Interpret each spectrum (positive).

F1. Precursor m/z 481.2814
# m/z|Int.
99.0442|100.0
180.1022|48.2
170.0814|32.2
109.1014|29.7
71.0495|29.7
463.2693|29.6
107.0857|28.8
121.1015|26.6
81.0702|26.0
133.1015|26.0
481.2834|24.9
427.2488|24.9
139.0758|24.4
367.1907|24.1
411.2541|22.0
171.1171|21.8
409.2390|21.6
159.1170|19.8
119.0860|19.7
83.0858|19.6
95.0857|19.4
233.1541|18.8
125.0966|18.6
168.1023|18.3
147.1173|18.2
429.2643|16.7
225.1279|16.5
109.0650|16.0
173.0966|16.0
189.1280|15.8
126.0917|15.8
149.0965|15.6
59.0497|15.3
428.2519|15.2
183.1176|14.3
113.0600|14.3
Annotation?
Ranked ion formulas (unconfirmed): C27H37N4O4+ 0.35. Low-mass fragments fit 171.1171 C13H15+, 170.0814 C8H12NO3+, 159.1170 C12H15+, 149.0965 C10H13O+, 147.1173 C11H15+, 139.0758 C8H11O2+, 133.1015 C10H13+, 126.0917 C7H12NO+, 125.0966 C8H13O+, 121.1015 C9H13+, 119.0860 C9H11+, 113.0600 C6H9O2+, 109.1014 C8H13+, 109.0650 C7H9O+, 107.0857 C8H11+, 99.0442 C5H7O2+, 95.0857 C7H11+, 83.0858 C6H11+, 81.0702 C6H9+, 71.0495 C4H7O+, 59.0497 C3H7O+. Retention 3.6 min.

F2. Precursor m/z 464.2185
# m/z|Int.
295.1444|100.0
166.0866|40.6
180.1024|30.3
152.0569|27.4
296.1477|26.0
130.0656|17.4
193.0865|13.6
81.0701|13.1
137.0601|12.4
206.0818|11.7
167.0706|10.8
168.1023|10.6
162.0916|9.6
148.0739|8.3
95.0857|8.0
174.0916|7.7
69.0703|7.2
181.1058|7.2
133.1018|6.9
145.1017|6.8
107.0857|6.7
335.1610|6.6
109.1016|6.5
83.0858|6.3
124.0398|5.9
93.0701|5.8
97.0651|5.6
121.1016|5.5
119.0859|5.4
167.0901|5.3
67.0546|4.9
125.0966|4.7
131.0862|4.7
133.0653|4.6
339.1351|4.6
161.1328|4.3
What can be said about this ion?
Low-mass fragments fit 168.1023 C9H14NO2+, 145.1017 C11H13+, 137.0601 C8H9O2+, 133.1018 C10H13+, 130.0656 C9H8N+, 124.0398 C6H6NO2+, 121.1016 C9H13+, 119.0859 C9H11+, 109.1016 C8H13+, 107.0857 C8H11+, 97.0651 C6H9O+, 95.0857 C7H11+, 93.0701 C7H9+, 83.0858 C6H11+, 81.0701 C6H9+, 69.0703 C5H9+. Possible markers: 130.0656 (indole methylene). Retention 3.9 min.

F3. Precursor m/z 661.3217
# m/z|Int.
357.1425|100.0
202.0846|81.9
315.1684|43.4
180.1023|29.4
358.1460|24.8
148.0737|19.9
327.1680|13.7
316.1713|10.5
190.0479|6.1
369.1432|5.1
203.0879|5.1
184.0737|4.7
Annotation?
C34H46N4NaO8+; most likely C34H46N4O8 as [M+Na]+. No structure assigned. Class: Tetrapyrroles and derivatives. Confidence 0.77. Retention 3.9 min.
Peak assignments: 369.1432 C18H22N2NaO5+; 315.1684 C16H24N2NaO3+; 202.0846 C10H13NNaO2+; 190.0479 C8H9NNaO3+; 184.0737 C10H11NNaO+; 180.1023 C10H14NO2+; 148.0737 C7H11NNaO+

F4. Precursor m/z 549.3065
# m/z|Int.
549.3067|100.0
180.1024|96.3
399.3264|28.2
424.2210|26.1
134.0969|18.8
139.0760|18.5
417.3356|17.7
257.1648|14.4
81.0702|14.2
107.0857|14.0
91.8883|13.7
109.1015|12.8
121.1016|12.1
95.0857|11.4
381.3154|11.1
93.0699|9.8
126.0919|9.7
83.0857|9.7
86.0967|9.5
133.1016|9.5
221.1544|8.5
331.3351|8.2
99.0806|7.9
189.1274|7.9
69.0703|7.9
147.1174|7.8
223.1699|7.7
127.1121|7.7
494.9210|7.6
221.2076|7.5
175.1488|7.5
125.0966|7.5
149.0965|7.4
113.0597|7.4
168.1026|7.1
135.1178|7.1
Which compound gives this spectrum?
Tentative composition C30H45O9+. Retention 4.1 min.

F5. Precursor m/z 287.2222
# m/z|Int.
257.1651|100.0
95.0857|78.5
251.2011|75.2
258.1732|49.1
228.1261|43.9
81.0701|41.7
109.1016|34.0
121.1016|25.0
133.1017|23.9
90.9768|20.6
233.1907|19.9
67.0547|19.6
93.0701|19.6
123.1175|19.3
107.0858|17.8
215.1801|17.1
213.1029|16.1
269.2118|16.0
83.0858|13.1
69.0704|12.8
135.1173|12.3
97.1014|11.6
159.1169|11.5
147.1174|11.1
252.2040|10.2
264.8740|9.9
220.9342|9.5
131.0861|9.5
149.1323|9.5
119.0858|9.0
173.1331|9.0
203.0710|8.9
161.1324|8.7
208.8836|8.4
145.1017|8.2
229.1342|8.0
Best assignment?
C16H31O4+; most likely C16H30O4 as [M+H]+. No structure assigned. Confidence 0.85. Retention 4.1 min.
Peak assignments: 269.2118 C16H29O3+ loss of H2O; 251.2011 C16H27O2+ loss of 2 H2O; 233.1907 C16H25O+ loss of 3 H2O; 215.1801 C16H23+ loss of H8O4; 173.1331 C13H17+; 149.1323 C11H17+; 147.1174 C11H15+; 145.1017 C11H13+; 135.1173 C10H15+; 133.1017 C10H13+; 131.0861 C10H11+; 123.1175 C9H15+; 121.1016 C9H13+; 119.0858 C9H11+; 109.1016 C8H13+; 107.0858 C8H11+; 97.1014 C7H13+; 95.0857 C7H11+; 93.0701 C7H9+; 83.0858 C6H11+; 81.0701 C6H9+; 69.0704 C5H9+; 67.0547 C5H7+

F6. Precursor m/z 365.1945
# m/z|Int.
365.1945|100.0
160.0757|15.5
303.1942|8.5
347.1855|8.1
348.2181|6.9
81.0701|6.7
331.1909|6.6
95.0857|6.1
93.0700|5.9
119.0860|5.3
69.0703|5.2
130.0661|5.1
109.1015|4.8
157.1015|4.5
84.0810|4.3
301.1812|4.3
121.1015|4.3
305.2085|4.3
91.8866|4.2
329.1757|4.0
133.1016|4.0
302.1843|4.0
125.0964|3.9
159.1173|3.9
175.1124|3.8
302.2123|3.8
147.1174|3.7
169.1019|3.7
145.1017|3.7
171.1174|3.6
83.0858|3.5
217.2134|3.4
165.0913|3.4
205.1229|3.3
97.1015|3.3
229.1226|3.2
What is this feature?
Low-mass fragments fit 171.1174 C13H15+, 169.1019 C13H13+, 160.0757 C10H10NO+, 159.1173 C12H15+, 157.1015 C12H13+, 147.1174 C11H15+, 145.1017 C11H13+, 133.1016 C10H13+, 125.0964 C8H13O+, 121.1015 C9H13+, 119.0860 C9H11+, 109.1015 C8H13+, 97.1015 C7H13+, 95.0857 C7H11+, 93.0700 C7H9+, 84.0810 C5H10N+, 83.0858 C6H11+, 81.0701 C6H9+, 69.0703 C5H9+. Possible markers: 84.0810 (lysine or pipecolate immonium). Retention 4.1 min.

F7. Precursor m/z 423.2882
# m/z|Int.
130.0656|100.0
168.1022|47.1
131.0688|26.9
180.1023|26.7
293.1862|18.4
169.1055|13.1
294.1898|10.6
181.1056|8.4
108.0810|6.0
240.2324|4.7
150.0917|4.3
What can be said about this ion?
Low-mass fragments fit 130.0656 C9H8N+, 108.0810 C7H10N+. Possible markers: 130.0656 (indole methylene). Retention 4.2 min.

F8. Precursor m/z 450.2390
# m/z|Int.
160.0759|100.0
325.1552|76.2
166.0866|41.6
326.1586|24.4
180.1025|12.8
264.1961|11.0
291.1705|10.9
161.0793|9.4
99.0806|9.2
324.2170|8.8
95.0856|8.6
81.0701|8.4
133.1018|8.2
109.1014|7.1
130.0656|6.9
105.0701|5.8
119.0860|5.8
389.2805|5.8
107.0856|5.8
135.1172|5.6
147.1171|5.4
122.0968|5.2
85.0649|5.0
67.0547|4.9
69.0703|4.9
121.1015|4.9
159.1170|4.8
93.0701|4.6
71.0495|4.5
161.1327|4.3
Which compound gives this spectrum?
Ranked ion formulas (unconfirmed): C26H32N3O4+ 0.64. The first would be C26H31N3O4 as [M+H]+. Assuming C26H32N3O4+: peaks explained: 325.1552 C19H21N2O3+, 291.1705 C16H23N2O3+, 264.1961 C16H26NO2+, 180.1025 C10H14NO2+, 166.0866 C9H12NO2+, 161.1327 C12H17+, 160.0759 C10H10NO+, 159.1170 C12H15+, 147.1171 C11H15+, 135.1172 C10H15+, 133.1018 C10H13+, 130.0656 C9H8N+, 122.0968 C8H12N+, 121.1015 C9H13+, 119.0860 C9H11+, 109.1014 C8H13+, 107.0856 C8H11+, 105.0701 C8H9+, 99.0806 C6H11O+, 95.0856 C7H11+, 93.0701 C7H9+, 85.0649 C5H9O+, 81.0701 C6H9+, 71.0495 C4H7O+, 69.0703 C5H9+, 67.0547 C5H7+. Retention 4.3 min.

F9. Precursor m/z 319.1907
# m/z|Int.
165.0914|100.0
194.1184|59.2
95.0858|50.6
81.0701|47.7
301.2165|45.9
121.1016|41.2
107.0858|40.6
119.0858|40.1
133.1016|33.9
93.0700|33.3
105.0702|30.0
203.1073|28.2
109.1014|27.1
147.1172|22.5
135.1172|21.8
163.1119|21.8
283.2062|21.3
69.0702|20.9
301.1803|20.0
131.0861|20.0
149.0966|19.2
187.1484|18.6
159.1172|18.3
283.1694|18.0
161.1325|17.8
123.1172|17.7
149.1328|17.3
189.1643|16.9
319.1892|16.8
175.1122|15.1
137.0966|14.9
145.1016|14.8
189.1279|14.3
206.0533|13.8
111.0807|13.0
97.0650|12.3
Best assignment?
Composition C19H27O4+; not identified further. A better scan would help confirm this. Confidence 0.97. Retention 4.3 min.
Peak assignments: 319.1892 C19H27O4+ (precursor); 301.1803 C19H25O3+ loss of H2O; 283.1694 C19H23O2+ loss of 2 H2O; 203.1073 C13H15O2+; 189.1643 C14H21+; 189.1279 C13H17O+; 187.1484 C14H19+; 175.1122 C12H15O+; 165.0914 C10H13O2+; 163.1119 C11H15O+; 161.1325 C12H17+; 159.1172 C12H15+; 149.1328 C11H17+; 149.0966 C10H13O+; 147.1172 C11H15+; 145.1016 C11H13+; 137.0966 C9H13O+; 135.1172 C10H15+; 133.1016 C10H13+; 131.0861 C10H11+; 123.1172 C9H15+; 121.1016 C9H13+; 119.0858 C9H11+; 111.0807 C7H11O+; 109.1014 C8H13+; 107.0858 C8H11+; 105.0702 C8H9+; 97.0650 C6H9O+; 95.0858 C7H11+; 93.0700 C7H9+; 81.0701 C6H9+; 69.0702 C5H9+

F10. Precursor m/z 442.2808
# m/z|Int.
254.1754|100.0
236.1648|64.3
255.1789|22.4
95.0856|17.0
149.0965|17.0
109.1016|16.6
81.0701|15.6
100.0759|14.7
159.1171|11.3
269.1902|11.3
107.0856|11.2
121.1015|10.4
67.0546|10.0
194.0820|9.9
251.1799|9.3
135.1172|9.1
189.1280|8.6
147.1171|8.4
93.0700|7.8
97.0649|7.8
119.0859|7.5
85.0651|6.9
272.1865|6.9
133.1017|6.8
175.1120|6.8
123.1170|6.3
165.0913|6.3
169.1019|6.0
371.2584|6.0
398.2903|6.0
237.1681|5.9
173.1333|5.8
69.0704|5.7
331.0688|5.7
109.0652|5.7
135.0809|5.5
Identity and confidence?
Ranked ion formulas (unconfirmed): C23H40NO7+ 0.69. Assuming C23H40NO7+: assigned ions: 398.2903 C22H40NO5+, 272.1865 C14H26NO4+, 254.1754 C14H24NO3+, 236.1648 C14H22NO2+, 194.0820 C10H12NO3+, 189.1280 C13H17O+, 175.1120 C12H15O+, 173.1333 C13H17+, 169.1019 C13H13+, 165.0913 C10H13O2+, 159.1171 C12H15+, 149.0965 C10H13O+, 147.1171 C11H15+, 135.1172 C10H15+, 135.0809 C9H11O+, 133.1017 C10H13+, 123.1170 C9H15+, 121.1015 C9H13+, 119.0859 C9H11+, 109.1016 C8H13+, 109.0652 C7H9O+, 107.0856 C8H11+, 97.0649 C6H9O+, 95.0856 C7H11+, 93.0700 C7H9+, 85.0651 C5H9O+, 81.0701 C6H9+, 69.0704 C5H9+, 67.0546 C5H7+. Retention 4.5 min.

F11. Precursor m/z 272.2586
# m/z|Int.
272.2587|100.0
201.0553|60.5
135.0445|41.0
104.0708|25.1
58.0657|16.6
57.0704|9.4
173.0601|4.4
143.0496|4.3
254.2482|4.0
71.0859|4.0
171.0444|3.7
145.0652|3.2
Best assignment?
C16H34NO2+; most likely C16H33NO2 as [M+H]+. No structure assigned. Retention 4.5 min.

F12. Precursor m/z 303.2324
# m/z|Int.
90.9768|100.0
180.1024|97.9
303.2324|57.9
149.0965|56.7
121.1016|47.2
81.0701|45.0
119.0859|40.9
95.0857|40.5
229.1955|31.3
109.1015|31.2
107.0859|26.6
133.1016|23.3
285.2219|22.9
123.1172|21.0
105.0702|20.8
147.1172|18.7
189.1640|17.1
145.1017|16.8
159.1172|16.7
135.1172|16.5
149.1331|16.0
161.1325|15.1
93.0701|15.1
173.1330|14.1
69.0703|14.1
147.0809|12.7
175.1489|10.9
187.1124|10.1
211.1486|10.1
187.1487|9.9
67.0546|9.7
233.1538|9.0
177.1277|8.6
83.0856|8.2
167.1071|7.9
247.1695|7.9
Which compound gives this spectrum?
Composition C20H31O2+; not identified further. Confidence 1.00. Retention 4.6 min.
Peak assignments: 303.2324 C20H31O2+ (precursor); 285.2219 C20H29O+ loss of H2O; 247.1695 C16H23O2+ loss of C4H8; 233.1538 C15H21O2+ loss of C5H10; 229.1955 C17H25+ loss of C3H6O2; 189.1640 C14H21+; 187.1487 C14H19+; 187.1124 C13H15O+; 177.1277 C12H17O+; 175.1489 C13H19+; 173.1330 C13H17+; 167.1071 C10H15O2+; 161.1325 C12H17+; 159.1172 C12H15+; 149.1331 C11H17+; 149.0965 C10H13O+; 147.1172 C11H15+; 147.0809 C10H11O+; 145.1017 C11H13+; 135.1172 C10H15+; 133.1016 C10H13+; 123.1172 C9H15+; 121.1016 C9H13+; 119.0859 C9H11+; 109.1015 C8H13+; 107.0859 C8H11+; 105.0702 C8H9+; 95.0857 C7H11+; 93.0701 C7H9+; 83.0856 C6H11+; 81.0701 C6H9+; 69.0703 C5H9+; 67.0546 C5H7+

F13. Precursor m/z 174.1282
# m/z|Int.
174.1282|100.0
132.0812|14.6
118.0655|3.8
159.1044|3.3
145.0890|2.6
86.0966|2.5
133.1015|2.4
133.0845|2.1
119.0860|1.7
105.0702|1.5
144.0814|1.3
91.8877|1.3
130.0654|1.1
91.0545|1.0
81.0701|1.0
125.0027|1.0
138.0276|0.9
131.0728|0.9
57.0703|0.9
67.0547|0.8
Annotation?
Likely 2,2,4-Trimethyl-1,2-dihydroquinoline, CC1=CC(C)(C)Nc2ccccc21 (C12H15N, [M+H]+). Confidence 0.78. Retention 4.6 min.
Chance of each structure for C12H15N [M+H]+: 2,2,4-Trimethyl-1,2-dihydroquinoline, CC1=CC(C)(C)Nc2ccccc21 0.78; none of these 0.22
Peak assignments: 174.1282 C12H16N+ (precursor); 159.1044 C11H13N+•; 145.0890 C10H11N+•; 144.0814 C10H10N+ loss of C2H6; 133.1015 C10H13+ loss of C2H3N; 132.0812 C9H10N+ loss of C3H6; 130.0654 C9H8N+ loss of C3H8; 119.0860 C9H11+ loss of C3H5N; 118.0655 C8H8N+ loss of C4H8; 105.0702 C8H9+ loss of C4H7N; 91.0545 C7H7+ loss of C5H9N; 86.0966 C5H12N+ loss of C7H4; 81.0701 C6H9+ loss of C6H7N; 67.0547 C5H7+; 57.0703 C4H9+

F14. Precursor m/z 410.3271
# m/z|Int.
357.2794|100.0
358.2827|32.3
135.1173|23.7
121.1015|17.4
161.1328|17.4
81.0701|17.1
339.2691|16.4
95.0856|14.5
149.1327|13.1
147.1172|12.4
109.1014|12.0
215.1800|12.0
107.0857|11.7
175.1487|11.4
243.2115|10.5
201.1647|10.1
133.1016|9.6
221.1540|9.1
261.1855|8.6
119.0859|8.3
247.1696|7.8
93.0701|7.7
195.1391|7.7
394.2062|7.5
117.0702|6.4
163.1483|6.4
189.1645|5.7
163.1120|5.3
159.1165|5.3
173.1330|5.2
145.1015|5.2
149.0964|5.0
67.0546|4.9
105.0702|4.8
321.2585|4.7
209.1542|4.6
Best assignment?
Likely Deoxycholic acid, CC(CCC(=O)O)C1CCC2C3CCC4CC(O)CCC4(C)C3CC(O)C12C or a close isomer (C24H40O4, [M+NH4]+). Class: Steroids and steroid derivatives. Confidence 0.83. Retention 4.6 min.
Chance of each structure for C24H40O4 [M+NH4]+: Deoxycholic acid, CC(CCC(=O)O)C1CCC2C3CCC4CC(O)CCC4(C)C3CC(O)C12C 0.40; Hyodeoxycholic acid, CC(CCC(=O)O)C1CCC2C3CC(O)C4CC(O)CCC4(C)C3CCC12C 0.08; ChenoDeoxyCholic acid, CC(CCC(=O)O)C1CCC2C3C(O)CC4CC(O)CCC4(C)C3CCC12C 0.08; CC(CCC(=O)O)C1CCC2C3CCC4CC(O)CCC4(C)C3C(O)CC12C 0.04; 11beta,12beta-Dihydroxy-5beta-cholan-24-oic Acid, CC(CCC(=O)O)C1CCC2C3CCC4CCCCC4(C)C3C(O)C(O)C12C 0.04; none of these 0.36
Peak assignments: 357.2794 C24H37O2+ loss of 2 H2O + NH3; 339.2691 C24H35O+ loss of H9NO3; 321.2585 C24H33+ loss of H11NO4; 221.1540 C14H21O2+; 215.1800 C16H23+; 209.1542 C13H21O2+; 201.1647 C15H21+; 195.1391 C12H19O2+; 189.1645 C14H21+; 175.1487 C13H19+; 173.1330 C13H17+; 163.1483 C12H19+; 163.1120 C11H15O+; 161.1328 C12H17+; 159.1165 C12H15+; 149.1327 C11H17+; 149.0964 C10H13O+; 147.1172 C11H15+; 145.1015 C11H13+; 135.1173 C10H15+; 133.1016 C10H13+; 121.1015 C9H13+; 119.0859 C9H11+; 117.0702 C9H9+; 109.1014 C8H13+; 107.0857 C8H11+; 105.0702 C8H9+; 95.0856 C7H11+; 93.0701 C7H9+; 81.0701 C6H9+; 67.0546 C5H7+

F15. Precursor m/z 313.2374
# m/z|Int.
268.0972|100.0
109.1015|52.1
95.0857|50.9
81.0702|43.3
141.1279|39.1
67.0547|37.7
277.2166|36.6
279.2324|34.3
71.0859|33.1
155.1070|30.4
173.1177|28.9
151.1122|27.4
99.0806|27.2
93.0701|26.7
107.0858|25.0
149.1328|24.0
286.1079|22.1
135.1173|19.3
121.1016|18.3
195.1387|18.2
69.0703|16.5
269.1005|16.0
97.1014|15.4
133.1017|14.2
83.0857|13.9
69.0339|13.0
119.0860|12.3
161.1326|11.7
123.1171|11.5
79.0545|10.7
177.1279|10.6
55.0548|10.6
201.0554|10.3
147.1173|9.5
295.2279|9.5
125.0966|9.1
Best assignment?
C18H33O4+; most likely C18H32O4 as [M+H]+. No structure assigned. Confidence 0.72. Retention 4.6 min.
Peak assignments: 295.2279 C18H31O3+ loss of H2O; 277.2166 C18H29O2+ loss of 2 H2O; 195.1387 C12H19O2+; 173.1177 C9H17O3+; 161.1326 C12H17+; 155.1070 C9H15O2+; 151.1122 C10H15O+; 149.1328 C11H17+; 147.1173 C11H15+; 141.1279 C9H17O+; 135.1173 C10H15+; 133.1017 C10H13+; 125.0966 C8H13O+; 123.1171 C9H15+; 121.1016 C9H13+; 119.0860 C9H11+; 109.1015 C8H13+; 107.0858 C8H11+; 99.0806 C6H11O+; 97.1014 C7H13+; 95.0857 C7H11+; 93.0701 C7H9+; 83.0857 C6H11+; 81.0702 C6H9+; 79.0545 C6H7+; 71.0859 C5H11+; 69.0703 C5H9+; 69.0339 C4H5O+; 67.0547 C5H7+; 55.0548 C4H7+

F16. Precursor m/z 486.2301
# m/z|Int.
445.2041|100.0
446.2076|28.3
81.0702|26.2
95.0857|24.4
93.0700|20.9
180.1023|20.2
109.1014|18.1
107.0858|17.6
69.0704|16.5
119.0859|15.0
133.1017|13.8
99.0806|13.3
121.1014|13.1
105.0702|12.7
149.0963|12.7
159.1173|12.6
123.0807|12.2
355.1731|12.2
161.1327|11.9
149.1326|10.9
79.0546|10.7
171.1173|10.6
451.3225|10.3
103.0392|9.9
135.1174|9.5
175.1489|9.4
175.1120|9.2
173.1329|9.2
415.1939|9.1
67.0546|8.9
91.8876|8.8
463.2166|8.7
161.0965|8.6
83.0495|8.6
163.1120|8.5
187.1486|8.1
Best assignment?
Ranked ion formulas (unconfirmed): C18H36N3O12+ 0.59. Assuming C18H36N3O12+: assigned ions: 445.2041 C16H33N2O12+, 415.1939 C15H31N2O11+, 355.1731 C13H27N2O9+, 187.1486 C14H19+, 180.1023 C10H14NO2+, 175.1489 C13H19+, 175.1120 C12H15O+, 173.1329 C13H17+, 171.1173 C13H15+, 163.1120 C11H15O+, 161.1327 C12H17+, 161.0965 C11H13O+, 159.1173 C12H15+, 149.1326 C11H17+, 149.0963 C10H13O+, 135.1174 C10H15+, 133.1017 C10H13+, 123.0807 C8H11O+, 121.1014 C9H13+, 119.0859 C9H11+, 109.1014 C8H13+, 107.0858 C8H11+, 105.0702 C8H9+, 103.0392 C4H7O3+, 99.0806 C6H11O+, 95.0857 C7H11+, 93.0700 C7H9+, 83.0495 C5H7O+, 81.0702 C6H9+, 79.0546 C6H7+, 69.0704 C5H9+, 67.0546 C5H7+. Retention 4.7 min.

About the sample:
Organism: Homo sapiens
Instrument: Q Exactive
Run details: material: feces; material form: lyophilized; extract: methanol-water (1:1); treatment: vegan diet; method: Q Exactive, C18 reverse phase, positive mode
Study: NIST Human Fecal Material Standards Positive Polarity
